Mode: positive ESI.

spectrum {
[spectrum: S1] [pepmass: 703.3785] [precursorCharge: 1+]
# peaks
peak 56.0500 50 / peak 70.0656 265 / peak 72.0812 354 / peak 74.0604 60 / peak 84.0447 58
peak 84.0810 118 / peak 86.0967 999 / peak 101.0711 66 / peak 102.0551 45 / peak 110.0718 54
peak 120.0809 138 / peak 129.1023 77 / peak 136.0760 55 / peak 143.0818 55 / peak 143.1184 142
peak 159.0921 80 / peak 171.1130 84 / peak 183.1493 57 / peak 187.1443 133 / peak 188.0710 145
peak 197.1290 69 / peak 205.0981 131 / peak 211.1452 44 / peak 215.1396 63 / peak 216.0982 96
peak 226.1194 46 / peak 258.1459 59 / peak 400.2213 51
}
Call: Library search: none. No confident formula. Fragments with one fitting formula: 171.1130 C8H15N2O2+, 159.0921 C10H11N2+, 143.1184 C7H15N2O+, 120.0809 C8H10N+, 86.0967 C5H12N+, 84.0810 C5H10N+, 72.0812 C4H10N+, 70.0656 C4H8N+. Possible markers: 86.0967 (leucine or isoleucine immonium), 70.0656 (proline immonium). Observed at 3.3 min.

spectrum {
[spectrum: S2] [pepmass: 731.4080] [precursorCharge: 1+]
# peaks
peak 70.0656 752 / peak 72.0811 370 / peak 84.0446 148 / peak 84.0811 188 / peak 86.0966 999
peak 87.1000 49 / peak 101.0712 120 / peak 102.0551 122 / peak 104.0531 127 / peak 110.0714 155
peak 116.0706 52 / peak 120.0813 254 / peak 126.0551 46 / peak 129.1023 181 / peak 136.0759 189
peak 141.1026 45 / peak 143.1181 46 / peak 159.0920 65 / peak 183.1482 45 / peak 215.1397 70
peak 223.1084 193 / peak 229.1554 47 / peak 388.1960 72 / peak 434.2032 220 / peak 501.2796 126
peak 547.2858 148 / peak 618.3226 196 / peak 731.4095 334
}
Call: Tentatively CC(C)CC(N)C(=O)N1CCCC1C(=O)NC(Cc1ccccc1)C(=O)NC(CC(N)=O)C(=O)NC(CCC(N)=O)C(=O)NC(CC(C)C)C(=O)O or a related isomer (C35H54N8O9, [M+H]+). A better scan would help confirm this. Confidence 0.52. Observed at 3.3 min.
Possible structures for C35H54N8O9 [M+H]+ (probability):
  CC(C)CC(N)C(=O)N1CCCC1C(=O)NC(Cc1ccccc1)C(=O)NC(CC(N)=O)C(=O)NC(CCC(N)=O)C(=O)NC(CC(C)C)C(=O)O 22%
  not listed 78%

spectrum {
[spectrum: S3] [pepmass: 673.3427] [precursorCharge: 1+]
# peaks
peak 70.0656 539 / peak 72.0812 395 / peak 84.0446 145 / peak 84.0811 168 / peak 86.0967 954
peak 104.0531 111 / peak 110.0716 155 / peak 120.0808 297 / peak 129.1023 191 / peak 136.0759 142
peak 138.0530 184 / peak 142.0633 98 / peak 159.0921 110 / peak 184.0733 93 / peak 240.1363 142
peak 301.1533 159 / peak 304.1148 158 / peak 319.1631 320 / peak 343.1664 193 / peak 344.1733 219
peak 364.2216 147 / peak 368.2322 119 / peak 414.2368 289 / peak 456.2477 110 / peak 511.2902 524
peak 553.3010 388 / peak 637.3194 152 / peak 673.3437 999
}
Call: Ion formula probably C32H50N4NaO10+. Confidence 0.71. Observed at 3.4 min.

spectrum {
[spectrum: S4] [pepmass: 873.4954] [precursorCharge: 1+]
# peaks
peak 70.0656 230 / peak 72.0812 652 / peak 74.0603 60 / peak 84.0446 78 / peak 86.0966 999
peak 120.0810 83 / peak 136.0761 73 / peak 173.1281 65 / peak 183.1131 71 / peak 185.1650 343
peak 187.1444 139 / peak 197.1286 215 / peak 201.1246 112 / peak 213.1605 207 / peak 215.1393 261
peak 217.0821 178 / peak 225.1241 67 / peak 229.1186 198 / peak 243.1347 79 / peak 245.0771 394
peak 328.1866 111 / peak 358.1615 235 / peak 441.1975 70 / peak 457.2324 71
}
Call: Ion formula probably C39H69N8O14+. Confidence 0.62. Observed at 3.3 min.

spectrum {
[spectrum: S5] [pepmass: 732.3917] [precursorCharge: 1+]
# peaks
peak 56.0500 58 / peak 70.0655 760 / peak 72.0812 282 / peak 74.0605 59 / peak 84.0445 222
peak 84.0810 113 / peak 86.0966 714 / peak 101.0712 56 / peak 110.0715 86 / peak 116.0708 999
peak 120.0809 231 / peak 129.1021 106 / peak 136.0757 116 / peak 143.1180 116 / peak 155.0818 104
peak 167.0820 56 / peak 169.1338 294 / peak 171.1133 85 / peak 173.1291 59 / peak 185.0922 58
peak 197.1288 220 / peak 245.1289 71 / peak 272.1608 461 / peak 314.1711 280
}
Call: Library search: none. No confident formula. Fragments with one fitting formula: 169.1338 C9H17N2O+, 136.0757 C8H10NO+, 120.0809 C8H10N+, 116.0708 C5H10NO2+, 86.0966 C5H12N+, 84.0445 C4H6NO+, 72.0812 C4H10N+, 70.0655 C4H8N+. Possible markers: 120.0809 (phenylalanine immonium), 86.0966 (leucine or isoleucine immonium), 84.0445 (glutamate or glutamine fragment). Observed at 3.5 min.

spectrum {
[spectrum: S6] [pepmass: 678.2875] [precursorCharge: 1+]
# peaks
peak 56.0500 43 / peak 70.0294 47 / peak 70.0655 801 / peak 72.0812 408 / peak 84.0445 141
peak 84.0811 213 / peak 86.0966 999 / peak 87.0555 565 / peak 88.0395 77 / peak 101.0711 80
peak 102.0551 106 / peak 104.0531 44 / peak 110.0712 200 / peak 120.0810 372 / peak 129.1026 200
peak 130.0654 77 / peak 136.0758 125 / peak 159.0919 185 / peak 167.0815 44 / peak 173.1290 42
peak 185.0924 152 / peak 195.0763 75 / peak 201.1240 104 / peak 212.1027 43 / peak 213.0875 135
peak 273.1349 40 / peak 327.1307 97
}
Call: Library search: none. Candidate ion formulas, none certain: C32H44N3O13+, score 0.17. Fragments with one fitting formula: 159.0919 C10H11N2+, 120.0810 C8H10N+, 110.0712 C5H8N3+, 87.0555 C3H7N2O+, 86.0966 C5H12N+, 84.0811 C5H10N+, 72.0812 C4H10N+, 70.0655 C4H8N+. Possible markers: 159.0919 (tryptophan immonium), 120.0810 (phenylalanine immonium), 110.0712 (histidine immonium). Observed at 3.4 min.

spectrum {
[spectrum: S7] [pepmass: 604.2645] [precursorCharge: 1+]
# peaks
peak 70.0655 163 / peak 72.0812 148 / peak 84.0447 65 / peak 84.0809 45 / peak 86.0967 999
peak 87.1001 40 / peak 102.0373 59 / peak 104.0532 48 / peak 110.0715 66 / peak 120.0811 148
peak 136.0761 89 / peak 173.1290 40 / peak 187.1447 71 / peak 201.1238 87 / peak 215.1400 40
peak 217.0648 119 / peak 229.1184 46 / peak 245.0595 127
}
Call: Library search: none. No confident formula. Fragments with one fitting formula: 136.0761 C8H10NO+, 120.0811 C8H10N+, 110.0715 C5H8N3+, 86.0967 C5H12N+, 84.0447 C4H6NO+, 72.0812 C4H10N+, 70.0655 C4H8N+. Possible markers: 86.0967 (leucine or isoleucine immonium), 70.0655 (proline immonium). Observed at 3.3 min.

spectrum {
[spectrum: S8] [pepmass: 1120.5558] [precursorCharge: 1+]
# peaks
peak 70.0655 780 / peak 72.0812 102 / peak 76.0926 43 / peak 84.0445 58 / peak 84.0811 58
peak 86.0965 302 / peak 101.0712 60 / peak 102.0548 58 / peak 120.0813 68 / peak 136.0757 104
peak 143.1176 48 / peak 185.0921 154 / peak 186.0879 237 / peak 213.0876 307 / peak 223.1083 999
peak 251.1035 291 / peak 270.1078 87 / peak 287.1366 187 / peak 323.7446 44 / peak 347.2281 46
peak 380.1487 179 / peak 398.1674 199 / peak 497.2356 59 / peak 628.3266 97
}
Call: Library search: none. No confident formula. Fragments with one fitting formula: 136.0757 C8H10NO+, 120.0813 C8H10N+, 102.0548 C4H8NO2+, 101.0712 C4H9N2O+, 86.0965 C5H12N+, 84.0445 C4H6NO+, 72.0812 C4H10N+, 70.0655 C4H8N+. Possible markers: 86.0965 (leucine or isoleucine immonium), 70.0655 (proline immonium). Observed at 3.4 min.

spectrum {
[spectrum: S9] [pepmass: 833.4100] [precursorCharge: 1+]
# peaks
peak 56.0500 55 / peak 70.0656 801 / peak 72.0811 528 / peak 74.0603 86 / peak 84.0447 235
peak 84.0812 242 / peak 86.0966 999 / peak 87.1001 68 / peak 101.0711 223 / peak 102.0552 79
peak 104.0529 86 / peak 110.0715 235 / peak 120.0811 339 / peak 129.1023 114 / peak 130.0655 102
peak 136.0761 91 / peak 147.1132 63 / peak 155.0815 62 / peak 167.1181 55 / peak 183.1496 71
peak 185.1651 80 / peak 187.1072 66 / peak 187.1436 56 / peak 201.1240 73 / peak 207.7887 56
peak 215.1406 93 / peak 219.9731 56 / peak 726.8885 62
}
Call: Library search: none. No confident formula. Fragments with one fitting formula: 120.0811 C8H10N+, 110.0715 C5H8N3+, 101.0711 C4H9N2O+, 86.0966 C5H12N+, 84.0812 C5H10N+, 84.0447 C4H6NO+, 72.0811 C4H10N+, 70.0656 C4H8N+. Possible markers: 120.0811 (phenylalanine immonium), 110.0715 (histidine immonium), 86.0966 (leucine or isoleucine immonium). Observed at 3.5 min.

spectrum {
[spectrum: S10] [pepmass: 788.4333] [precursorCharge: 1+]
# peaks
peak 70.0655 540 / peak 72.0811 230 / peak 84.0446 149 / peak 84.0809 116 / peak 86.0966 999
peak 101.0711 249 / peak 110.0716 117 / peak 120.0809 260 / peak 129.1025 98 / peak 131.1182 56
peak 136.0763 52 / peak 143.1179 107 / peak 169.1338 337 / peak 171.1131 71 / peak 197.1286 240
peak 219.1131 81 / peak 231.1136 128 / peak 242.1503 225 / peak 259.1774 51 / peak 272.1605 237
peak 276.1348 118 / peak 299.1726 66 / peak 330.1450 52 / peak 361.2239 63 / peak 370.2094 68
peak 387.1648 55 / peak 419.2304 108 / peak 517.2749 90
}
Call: Ion C37H58N9O10+, likely [M+H]+ of C37H57N9O10; structure open. A better scan would help confirm this. Confidence 0.74. Observed at 3.3 min.

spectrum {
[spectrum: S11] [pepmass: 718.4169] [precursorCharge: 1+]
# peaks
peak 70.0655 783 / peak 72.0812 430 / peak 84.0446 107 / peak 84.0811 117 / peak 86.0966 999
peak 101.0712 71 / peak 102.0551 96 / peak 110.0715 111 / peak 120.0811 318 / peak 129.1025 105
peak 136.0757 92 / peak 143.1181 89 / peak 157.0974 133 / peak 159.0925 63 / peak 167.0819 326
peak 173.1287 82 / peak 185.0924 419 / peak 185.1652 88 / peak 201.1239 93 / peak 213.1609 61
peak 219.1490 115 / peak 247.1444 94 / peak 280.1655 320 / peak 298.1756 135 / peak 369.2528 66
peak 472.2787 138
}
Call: Ion C35H56N7O9+, likely [M+H]+ of C35H55N7O9; structure open. Confidence 0.74. Observed at 3.4 min.

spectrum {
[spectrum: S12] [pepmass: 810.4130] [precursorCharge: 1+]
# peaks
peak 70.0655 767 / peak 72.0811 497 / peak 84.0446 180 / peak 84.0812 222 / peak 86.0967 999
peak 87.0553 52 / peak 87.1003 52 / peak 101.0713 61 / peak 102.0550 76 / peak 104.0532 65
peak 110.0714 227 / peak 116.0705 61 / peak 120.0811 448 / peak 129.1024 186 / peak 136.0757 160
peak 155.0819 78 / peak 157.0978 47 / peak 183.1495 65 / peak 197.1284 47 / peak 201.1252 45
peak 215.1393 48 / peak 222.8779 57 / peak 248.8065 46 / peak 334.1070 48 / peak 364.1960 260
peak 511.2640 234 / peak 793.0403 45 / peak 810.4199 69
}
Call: Ion C37H57N9NaO10+, likely [M+Na]+ of C37H57N9O10; structure open. This ion alone may not settle the call. Confidence 0.74. Observed at 3.3 min.

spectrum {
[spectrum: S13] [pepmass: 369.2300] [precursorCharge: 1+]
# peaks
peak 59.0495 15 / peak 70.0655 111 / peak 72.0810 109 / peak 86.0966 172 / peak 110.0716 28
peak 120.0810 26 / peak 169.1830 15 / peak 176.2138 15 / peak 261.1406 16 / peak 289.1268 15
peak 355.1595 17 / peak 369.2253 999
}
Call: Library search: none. Candidate ion formulas, none certain: C19H34N2O3P+, score 0.11. Fragments with one fitting formula: 120.0810 C8H10N+, 110.0716 C5H8N3+, 86.0966 C5H12N+, 72.0810 C4H10N+, 70.0655 C4H8N+, 59.0495 C3H7O+. Possible markers: 110.0716 (histidine immonium), 86.0966 (leucine or isoleucine immonium), 70.0655 (proline immonium). Observed at 3.4 min.

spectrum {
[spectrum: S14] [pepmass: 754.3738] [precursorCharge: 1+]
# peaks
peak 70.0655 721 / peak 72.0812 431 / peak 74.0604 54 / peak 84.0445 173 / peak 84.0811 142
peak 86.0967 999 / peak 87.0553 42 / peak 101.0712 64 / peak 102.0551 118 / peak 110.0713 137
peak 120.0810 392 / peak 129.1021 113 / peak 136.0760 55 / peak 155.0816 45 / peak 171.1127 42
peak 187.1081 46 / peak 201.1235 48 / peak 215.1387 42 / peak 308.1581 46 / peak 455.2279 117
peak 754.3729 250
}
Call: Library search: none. No confident formula. Fragments with one fitting formula: 120.0810 C8H10N+, 110.0713 C5H8N3+, 102.0551 C4H8NO2+, 86.0967 C5H12N+, 84.0811 C5H10N+, 84.0445 C4H6NO+, 72.0812 C4H10N+, 70.0655 C4H8N+. Possible markers: 120.0810 (phenylalanine immonium), 86.0967 (leucine or isoleucine immonium), 84.0445 (glutamate or glutamine fragment). Observed at 3.5 min.

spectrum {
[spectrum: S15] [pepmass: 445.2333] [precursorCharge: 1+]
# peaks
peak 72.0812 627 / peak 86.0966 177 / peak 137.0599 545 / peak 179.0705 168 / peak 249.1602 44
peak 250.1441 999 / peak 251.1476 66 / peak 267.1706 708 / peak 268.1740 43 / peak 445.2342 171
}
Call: [M+H]+ of C24H32N2O6; best candidate, uncertain: JBIR-94, COc1cc(CCC(=O)NCCCCNC(=O)CCc2ccc(O)c(OC)c2)ccc1O. Likely class: Phenols. Confidence 0.69. Observed at 3.3 min.
Possible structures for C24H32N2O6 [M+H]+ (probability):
  JBIR-94, COc1cc(CCC(=O)NCCCCNC(=O)CCc2ccc(O)c(OC)c2)ccc1O 69%
  not listed 31%

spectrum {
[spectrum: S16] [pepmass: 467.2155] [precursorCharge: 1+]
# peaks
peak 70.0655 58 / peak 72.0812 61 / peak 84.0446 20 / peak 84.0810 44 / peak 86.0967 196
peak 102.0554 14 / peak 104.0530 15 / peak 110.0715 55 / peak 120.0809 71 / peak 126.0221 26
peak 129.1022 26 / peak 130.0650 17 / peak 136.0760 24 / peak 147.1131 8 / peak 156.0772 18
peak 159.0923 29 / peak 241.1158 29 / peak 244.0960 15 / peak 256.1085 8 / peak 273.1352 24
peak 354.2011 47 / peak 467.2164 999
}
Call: [M+Na]+ of C24H32N2O6; best candidate, uncertain: JBIR-94, COc1cc(CCC(=O)NCCCCNC(=O)CCc2ccc(O)c(OC)c2)ccc1O. This ion alone may not settle the call. Confidence 0.54. Observed at 3.3 min.

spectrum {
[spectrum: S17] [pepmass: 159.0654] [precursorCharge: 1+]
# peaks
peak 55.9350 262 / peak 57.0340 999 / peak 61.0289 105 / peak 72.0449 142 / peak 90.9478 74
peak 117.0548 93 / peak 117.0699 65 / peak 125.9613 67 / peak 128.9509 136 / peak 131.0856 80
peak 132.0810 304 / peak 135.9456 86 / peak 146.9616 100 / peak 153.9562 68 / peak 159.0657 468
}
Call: Ion formula probably C7H11O4+. Confidence 0.82. Observed at 3.4 min.
Possible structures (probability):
  (3-acetyloxy-2-hydroxypropyl) acetate, CC(=O)OCC(O)COC(C)=O as [M+H-H2O]+ 26%
  Glyceryl diacetate, CC(=O)OCC(CO)OC(C)=O as [M+H-H2O]+ 25%
  2-acetyloxyprop-1-enyl acetate, CC(=O)OC=C(C)OC(C)=O as [M+H]+ 5%
  [(E)-3-acetyloxyprop-2-enyl] acetate, CC(=O)OC=CCOC(C)=O as [M+H]+ 3%
  not listed 41%

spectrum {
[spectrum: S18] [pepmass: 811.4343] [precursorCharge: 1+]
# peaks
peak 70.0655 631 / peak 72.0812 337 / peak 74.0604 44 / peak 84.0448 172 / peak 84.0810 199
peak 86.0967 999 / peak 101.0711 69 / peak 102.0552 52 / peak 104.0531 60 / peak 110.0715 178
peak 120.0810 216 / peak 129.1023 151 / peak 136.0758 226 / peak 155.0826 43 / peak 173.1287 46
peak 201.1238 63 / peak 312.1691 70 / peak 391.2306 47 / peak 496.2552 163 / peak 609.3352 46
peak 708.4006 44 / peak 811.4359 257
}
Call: Ion C38H60N8NaO10+, likely [M+Na]+ of C38H60N8O10; structure open. Likely class: Polypeptides. This ion alone may not settle the call. Confidence 0.90. Observed at 3.5 min.

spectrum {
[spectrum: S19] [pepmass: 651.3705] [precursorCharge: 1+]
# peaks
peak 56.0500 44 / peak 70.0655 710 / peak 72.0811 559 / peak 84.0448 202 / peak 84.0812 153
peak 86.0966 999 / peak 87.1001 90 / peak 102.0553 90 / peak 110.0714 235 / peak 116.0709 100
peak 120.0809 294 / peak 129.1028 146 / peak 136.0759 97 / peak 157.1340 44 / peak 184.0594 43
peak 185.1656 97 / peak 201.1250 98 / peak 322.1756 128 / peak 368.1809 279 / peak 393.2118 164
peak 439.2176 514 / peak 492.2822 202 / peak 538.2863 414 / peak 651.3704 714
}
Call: Ion formula probably C31H51N6O9+. This ion alone may not settle the call. Confidence 0.69. Observed at 3.3 min.

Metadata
Sample origin: Mus musculus
Mass spectrometer: Q Exactive
Preparation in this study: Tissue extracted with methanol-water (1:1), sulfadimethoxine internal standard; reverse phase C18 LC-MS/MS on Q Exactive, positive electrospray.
Material: colon
Method: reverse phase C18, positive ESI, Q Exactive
Extract: methanol-water (1:1)
Title: ABX 3D Mouse Plates 1-16
